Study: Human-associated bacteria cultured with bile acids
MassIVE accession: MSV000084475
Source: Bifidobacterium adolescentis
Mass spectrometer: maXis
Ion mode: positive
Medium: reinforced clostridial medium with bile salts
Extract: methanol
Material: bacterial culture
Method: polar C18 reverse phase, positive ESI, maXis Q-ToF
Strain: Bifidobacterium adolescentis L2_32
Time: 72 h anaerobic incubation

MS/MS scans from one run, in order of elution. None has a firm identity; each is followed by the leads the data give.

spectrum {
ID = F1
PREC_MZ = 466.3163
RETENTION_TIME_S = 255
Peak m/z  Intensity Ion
76.0402   257       C2H6NO2+
199.1450  270
209.1326  511       C16H17+
227.1414  254
295.2444  204
319.2424  449       C24H31+
337.2523  653       C24H33O+
338.2580  345
412.2865  1000      C26H38NO3+ (3 H2O lost)
413.2862  310
}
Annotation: [M+H]+ of C26H43NO6; probably glycocholic acid, CC(CCC(=O)NCC(=O)O)C1CCC2C3C(O)CC4CC(O)CCC4(C)C3CC(O)C12C or a near isomer. Class: Steroids and steroid derivatives. A better scan would help confirm this. Estimated probability 0.83.
Ranked candidates for C26H43NO6 [M+H]+: glycocholic acid, CC(CCC(=O)NCC(=O)O)C1CCC2C3C(O)CC4CC(O)CCC4(C)C3CC(O)C12C (0.10) | CC(CCC(=O)NCC(=O)O)C1CCC2C3(O)CCC4CC(O)CCC4(C)C3CC(O)C12C (0.07) | CC(CCC(=O)NCC(=O)O)C1CCC2C3CC(O)C4C(O)CCCC4(C)C3CC(O)C12C (0.06) | glycohyocholic acid, CC(CCC(=O)NCC(=O)O)C1CCC2C3C(O)C(O)C4CC(O)CCC4(C)C3CCC12C (0.05) | CC(CCC(=O)NCC(=O)O)C1CCC2C3CC(O)C4CC(O)CCC4(C)C3CC(O)C12C (0.03) | other (0.69)

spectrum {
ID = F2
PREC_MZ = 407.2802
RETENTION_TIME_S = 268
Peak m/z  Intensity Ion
147.1169  243       C11H15+
197.1321  491       C15H17+
211.1498  316       C16H19+
213.1637  1000      C16H21+
243.1368  445
245.1541  412       C16H21O2+
307.2403  678
335.2370  436       C24H31O+ (H8O4 lost)
353.2476  755       C24H33O2+ (3 H2O lost)
371.2615  230
}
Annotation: Likely 3-alpha-7-beta-12-keto, CC(CCC(=O)O)C1CCC2C3C(O)CC4CC(O)CCC4(C)C3CC(=O)C12C (C24H38O5, [M+H]+). Class: Steroids and steroid derivatives. Estimated probability 0.77.
Ranked candidates for C24H38O5 [M+H]+: 3-alpha-7-beta-12-keto, CC(CCC(=O)O)C1CCC2C3C(O)CC4CC(O)CCC4(C)C3CC(=O)C12C (0.77) | CC(CCC(=O)O)C1CC(=O)C2C3CCC4CC(O)CCC4(C)C3CC(O)C12C (0.03) | other (0.20)

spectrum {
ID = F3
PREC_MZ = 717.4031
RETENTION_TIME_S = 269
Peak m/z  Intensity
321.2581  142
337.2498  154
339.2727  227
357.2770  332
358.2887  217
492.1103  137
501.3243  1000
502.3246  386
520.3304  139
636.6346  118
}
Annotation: Ion formula probably C36H61O14+.

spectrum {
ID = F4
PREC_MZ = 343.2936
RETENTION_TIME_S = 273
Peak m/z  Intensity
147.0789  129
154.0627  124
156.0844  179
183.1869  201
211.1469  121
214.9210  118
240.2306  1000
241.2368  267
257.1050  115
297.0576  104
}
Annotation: Ion formula C19H39N2O3+; adduct and structure open. A better scan would help confirm this.

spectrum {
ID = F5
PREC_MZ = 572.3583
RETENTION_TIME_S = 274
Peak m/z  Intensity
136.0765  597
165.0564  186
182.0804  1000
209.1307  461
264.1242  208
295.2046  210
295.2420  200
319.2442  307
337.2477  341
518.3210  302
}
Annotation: Ion formula C33H50NO7+; adduct and structure open.

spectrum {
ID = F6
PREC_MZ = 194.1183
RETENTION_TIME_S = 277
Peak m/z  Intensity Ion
85.9466   92
98.0618   139
107.0498  1000      C7H7O+ (C4H9NO lost)
124.0075  77
135.0451  895       C8H7O2+ (C3H9N lost)
136.0470  142
136.9913  72
150.0499  77
155.0807  80
194.1156  361       C11H16NO2+ precursor
}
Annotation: Ion formula C11H16NO2+; adduct and structure open. A better scan would help confirm this. Estimated probability 0.97.
Ranked candidates: (4-carboxyphenyl)methyl-trimethylazanium, C[N+](C)(C)Cc1ccc(C(=O)O)cc1 as [M]+ (0.13) | 2-phenyl-2-(trimethylazaniumyl)acetate, C[N+](C)(C)C(C(=O)[O-])c1ccccc1 as [M+H]+ (0.03) | C[N+](C)(C)CC(=O)c1ccc(O)cc1 as [M]+ (in silico) (0.03) | other (0.81)

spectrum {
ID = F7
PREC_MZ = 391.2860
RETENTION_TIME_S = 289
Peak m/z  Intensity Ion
95.0865   212       C7H11+
121.0993  171
133.1037  165
147.1174  301       C11H15+
171.1149  207
189.1621  132
213.1636  219       C16H21+
337.2562  209
355.2628  1000      C24H35O2+ (2 H2O lost)
356.2694  182
}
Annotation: Ion formula C24H39O4+; adduct and structure open. Class: Steroids and steroid derivatives. A better scan would help confirm this. Estimated probability 0.97.

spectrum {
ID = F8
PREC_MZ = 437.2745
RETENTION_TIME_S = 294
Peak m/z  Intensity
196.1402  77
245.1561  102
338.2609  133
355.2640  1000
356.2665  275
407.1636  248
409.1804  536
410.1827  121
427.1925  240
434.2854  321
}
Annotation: Ion formula probably C25H41O4S+. A better scan would help confirm this. Some main peaks are unassigned, so the spectrum may be mixed.
